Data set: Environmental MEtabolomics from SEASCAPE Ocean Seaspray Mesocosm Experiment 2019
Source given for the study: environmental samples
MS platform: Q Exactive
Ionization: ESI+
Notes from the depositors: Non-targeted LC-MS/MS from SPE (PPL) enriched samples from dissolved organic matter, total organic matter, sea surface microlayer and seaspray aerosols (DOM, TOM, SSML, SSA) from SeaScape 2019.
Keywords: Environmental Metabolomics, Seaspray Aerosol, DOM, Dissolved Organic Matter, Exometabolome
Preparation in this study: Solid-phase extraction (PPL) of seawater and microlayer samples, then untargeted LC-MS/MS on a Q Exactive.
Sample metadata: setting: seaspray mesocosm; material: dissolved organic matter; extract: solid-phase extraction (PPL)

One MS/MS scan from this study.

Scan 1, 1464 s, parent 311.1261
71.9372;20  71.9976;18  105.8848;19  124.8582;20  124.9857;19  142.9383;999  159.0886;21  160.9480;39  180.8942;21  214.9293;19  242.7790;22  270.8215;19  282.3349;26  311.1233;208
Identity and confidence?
Ion formula probably C14H28ClOS2+. This scan alone may not settle the call. Confidence 0.73.
Peaks: 142.9383: C2H4ClOS2+; 311.1233: precursor
